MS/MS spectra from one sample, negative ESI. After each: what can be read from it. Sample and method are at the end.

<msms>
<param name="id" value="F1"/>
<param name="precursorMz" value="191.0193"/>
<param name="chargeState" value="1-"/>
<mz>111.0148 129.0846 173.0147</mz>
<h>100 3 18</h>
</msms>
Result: Best ion formula, uncertain: C6H7O7-. This scan alone may not settle the call. Some main peaks are unassigned, so the spectrum may be mixed. tR 8.8 min. Energy setting: 35.

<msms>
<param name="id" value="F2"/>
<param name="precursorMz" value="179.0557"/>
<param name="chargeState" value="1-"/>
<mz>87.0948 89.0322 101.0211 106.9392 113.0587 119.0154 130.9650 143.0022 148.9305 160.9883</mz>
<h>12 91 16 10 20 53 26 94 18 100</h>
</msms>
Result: Ion formula C6H11O6-; adduct and structure open. Another ion of the same compound would help confirm this. Some main peaks are unassigned, so the spectrum may be mixed. tR 8.5 min. Energy setting: 35.

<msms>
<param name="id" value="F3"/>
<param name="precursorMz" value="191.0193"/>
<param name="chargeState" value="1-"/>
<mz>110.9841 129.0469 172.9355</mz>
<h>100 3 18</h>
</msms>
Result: Ion formula C6H7O7-; adduct and structure open. This scan alone may not settle the call. Some main peaks are unassigned, so the spectrum may be mixed. tR 8.8 min. Energy setting: 35.

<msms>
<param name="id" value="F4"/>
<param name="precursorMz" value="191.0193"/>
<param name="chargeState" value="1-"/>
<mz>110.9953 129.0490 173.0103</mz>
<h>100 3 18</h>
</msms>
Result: Best ion formula, uncertain: C6H7O7-. This scan alone may not settle the call. Some main peaks are unassigned, so the spectrum may be mixed. tR 8.8 min. Energy setting: 35.

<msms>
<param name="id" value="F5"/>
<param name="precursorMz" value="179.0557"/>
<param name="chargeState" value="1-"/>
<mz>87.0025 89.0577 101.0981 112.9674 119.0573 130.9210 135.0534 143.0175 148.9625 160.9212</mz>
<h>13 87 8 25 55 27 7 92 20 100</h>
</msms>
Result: Ion formula C6H11O6-; adduct and structure open. Another ion of the same compound would help confirm this. Some main peaks are unassigned, so the spectrum may be mixed. tR 8.7 min. Energy setting: 35.

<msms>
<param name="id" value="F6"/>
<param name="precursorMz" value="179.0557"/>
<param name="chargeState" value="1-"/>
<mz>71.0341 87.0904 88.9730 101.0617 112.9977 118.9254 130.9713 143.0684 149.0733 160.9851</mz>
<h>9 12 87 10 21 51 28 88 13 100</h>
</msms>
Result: Ion formula C6H11O6-; adduct and structure open. Another ion of the same compound would help confirm this. Some main peaks are unassigned, so the spectrum may be mixed. tR 8.4 min. Energy setting: 35.

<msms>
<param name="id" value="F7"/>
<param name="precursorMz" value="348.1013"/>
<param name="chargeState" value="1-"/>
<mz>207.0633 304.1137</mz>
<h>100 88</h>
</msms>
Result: [M-H]- of C16H19N3O4S; probably Ampicillin, CC1(C)SC2C(NC(=O)C(N)c3ccccc3)C(=O)N2C1C(=O)O or a near isomer. Confidence 0.73. tR 8.3 min. Energy setting: 35.
Candidates for C16H19N3O4S [M-H]-, with the chance of each: Ampicillin, CC1(C)SC2C(NC(=O)C(N)c3ccccc3)C(=O)N2C1C(=O)O: 0.73; Penicillin T, CC1(C)SC2C(NC(=O)Cc3ccc(N)cc3)C(=O)N2C1C(=O)O: 0.04; none of these: 0.23
Assigned peaks: 304.1137 = C15H18N3O2S- (loss of CO2)

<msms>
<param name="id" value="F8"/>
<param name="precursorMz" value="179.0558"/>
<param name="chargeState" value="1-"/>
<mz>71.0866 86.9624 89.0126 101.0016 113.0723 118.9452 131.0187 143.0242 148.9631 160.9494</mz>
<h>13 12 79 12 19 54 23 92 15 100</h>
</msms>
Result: Ion formula C6H11O6-; adduct and structure open. Another ion of the same compound would help confirm this. Some main peaks are unassigned, so the spectrum may be mixed. tR 8.5 min. Energy setting: 35.

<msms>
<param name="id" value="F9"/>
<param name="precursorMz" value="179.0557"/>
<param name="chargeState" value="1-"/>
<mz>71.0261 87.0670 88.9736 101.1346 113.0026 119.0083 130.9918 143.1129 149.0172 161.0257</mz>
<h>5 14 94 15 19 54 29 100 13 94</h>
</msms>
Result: Best ion formula, uncertain: C6H11O6-. Another ion of the same compound would help confirm this. Some main peaks are unassigned, so the spectrum may be mixed. tR 8.8 min. Energy setting: 35.

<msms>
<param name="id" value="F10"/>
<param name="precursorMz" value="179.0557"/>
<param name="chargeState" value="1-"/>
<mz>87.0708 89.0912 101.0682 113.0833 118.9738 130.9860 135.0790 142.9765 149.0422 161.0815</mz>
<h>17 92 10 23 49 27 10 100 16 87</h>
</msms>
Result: Ion formula C6H11O6-; adduct and structure open. Another ion of the same compound would help confirm this. Some main peaks are unassigned, so the spectrum may be mixed. tR 8.6 min. Energy setting: 35.

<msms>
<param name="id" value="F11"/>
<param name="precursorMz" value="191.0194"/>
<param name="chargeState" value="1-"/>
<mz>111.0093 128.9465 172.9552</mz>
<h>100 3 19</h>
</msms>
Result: Best ion formula, uncertain: C6H7O7-. Confidence 0.89. tR 8.7 min. Energy setting: 35.
Candidates for C6H8O7 [M-H]-, with the chance of each: Citric acid, O=C(O)CC(O)(CC(=O)O)C(=O)O: 0.32; Glucaro-1,4-lactone, O=C1OC(C(O)C(=O)O)C(O)C1O: 0.06; none of these: 0.62
Assigned peaks: 111.0093 = C5H3O3- (loss of CH4O4)

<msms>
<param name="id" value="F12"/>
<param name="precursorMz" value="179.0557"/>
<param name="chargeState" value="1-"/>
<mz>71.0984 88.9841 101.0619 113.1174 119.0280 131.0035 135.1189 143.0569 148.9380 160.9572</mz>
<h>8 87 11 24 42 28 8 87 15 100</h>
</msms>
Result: Ion formula C6H11O6-; adduct and structure open. Another ion of the same compound would help confirm this. Some main peaks are unassigned, so the spectrum may be mixed. tR 8.6 min. Energy setting: 35.

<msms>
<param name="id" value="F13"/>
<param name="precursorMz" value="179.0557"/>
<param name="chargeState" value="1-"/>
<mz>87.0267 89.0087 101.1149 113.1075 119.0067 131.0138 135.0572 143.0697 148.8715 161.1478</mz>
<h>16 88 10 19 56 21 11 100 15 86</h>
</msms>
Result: Ion formula C6H11O6-; adduct and structure open. Another ion of the same compound would help confirm this. Some main peaks are unassigned, so the spectrum may be mixed. tR 8.5 min. Energy setting: 35.

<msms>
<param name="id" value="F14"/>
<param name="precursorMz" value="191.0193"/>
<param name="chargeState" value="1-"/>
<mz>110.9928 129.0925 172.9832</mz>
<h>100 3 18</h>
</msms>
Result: Ion formula C6H7O7-; adduct and structure open. This scan alone may not settle the call. Confidence 0.95. tR 8.7 min. Energy setting: 35.
Candidates for C6H8O7 [M-H]-, with the chance of each: Citric acid, O=C(O)CC(O)(CC(=O)O)C(=O)O: 0.26; Glucaro-1,4-lactone, O=C1OC(C(O)C(=O)O)C(O)C1O: 0.04; none of these: 0.70
Assigned peaks: 110.9928 = CH3O6- (loss of C5H4O)

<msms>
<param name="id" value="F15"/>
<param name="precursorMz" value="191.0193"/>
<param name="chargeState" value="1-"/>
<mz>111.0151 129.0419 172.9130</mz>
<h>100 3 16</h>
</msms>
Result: Best ion formula, uncertain: C6H7O7-. This scan alone may not settle the call. Some main peaks are unassigned, so the spectrum may be mixed. tR 8.8 min. Energy setting: 35.

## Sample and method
Listed for the study as a whole: Jatropha curcas, blank sample
Mass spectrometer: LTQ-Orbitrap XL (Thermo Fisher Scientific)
This injection: dev stage: stage 3; organism: Jatropha curcas; isolate: KDRI2022_SE15_JC0003; tissue: fruit
Dataset: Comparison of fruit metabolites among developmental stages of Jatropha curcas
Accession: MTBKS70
